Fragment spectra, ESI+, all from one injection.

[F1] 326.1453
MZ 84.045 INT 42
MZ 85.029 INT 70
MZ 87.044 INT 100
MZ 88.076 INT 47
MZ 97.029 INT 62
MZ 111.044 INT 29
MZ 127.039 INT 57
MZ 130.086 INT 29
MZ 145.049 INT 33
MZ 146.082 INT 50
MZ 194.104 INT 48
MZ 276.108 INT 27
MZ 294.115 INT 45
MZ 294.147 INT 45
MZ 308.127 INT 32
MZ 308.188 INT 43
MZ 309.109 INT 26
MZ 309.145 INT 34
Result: Small ions: 146.082 C6H12NO3+, 130.086 C6H12NO2+, 111.044 C6H7O2+, 97.029 C5H5O2+, 88.076 C4H10NO+, 87.044 C4H7O2+, 85.029 C4H5O2+, 84.045 C4H6NO+. Eluted at 0.7 min.

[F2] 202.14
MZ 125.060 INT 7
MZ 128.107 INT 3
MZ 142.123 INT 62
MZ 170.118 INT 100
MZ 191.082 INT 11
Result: No confident match or formula. Eluted at 5.2 min.

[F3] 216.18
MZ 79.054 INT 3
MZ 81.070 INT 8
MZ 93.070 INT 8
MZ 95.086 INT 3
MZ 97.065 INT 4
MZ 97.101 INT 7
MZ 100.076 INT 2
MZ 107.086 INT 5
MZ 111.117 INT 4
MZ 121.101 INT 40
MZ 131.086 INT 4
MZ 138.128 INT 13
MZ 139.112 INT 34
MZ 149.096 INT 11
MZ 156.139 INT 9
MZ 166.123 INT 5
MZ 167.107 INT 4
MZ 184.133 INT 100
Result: Small ions: 97.101 C7H13+. Eluted at 6.5 min.

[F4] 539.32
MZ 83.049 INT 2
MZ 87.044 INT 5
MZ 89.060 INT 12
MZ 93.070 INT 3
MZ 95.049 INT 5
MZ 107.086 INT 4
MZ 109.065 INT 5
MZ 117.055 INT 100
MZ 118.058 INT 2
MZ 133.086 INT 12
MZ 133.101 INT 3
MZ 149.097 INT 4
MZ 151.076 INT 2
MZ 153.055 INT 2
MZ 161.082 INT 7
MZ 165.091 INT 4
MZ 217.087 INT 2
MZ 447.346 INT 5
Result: Small ions: 133.086 C6H13O3+, 117.055 C5H9O3+, 109.065 C7H9O+, 89.060 C4H9O2+, 87.044 C4H7O2+. Eluted at 6.8 min.

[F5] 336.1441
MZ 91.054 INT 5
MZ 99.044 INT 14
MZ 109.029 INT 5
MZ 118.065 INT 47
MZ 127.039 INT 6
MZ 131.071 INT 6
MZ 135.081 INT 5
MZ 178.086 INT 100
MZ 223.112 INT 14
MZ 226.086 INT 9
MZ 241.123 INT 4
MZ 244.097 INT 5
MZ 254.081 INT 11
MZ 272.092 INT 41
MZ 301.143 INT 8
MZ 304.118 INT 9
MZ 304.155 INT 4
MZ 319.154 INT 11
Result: Small ions: 131.071 C6H11O3+, 127.039 C6H7O3+, 118.065 C8H8N+, 109.029 C6H5O2+, 99.044 C5H7O2+, 91.054 C7H7+. Eluted at 7.5 min.

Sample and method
Source given for the study: environmental samples
Acquired on: Q Exactive
Material: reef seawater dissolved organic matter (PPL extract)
Setting: coral reef, Moorea
Extract: solid-phase extraction (PPL)
Dataset: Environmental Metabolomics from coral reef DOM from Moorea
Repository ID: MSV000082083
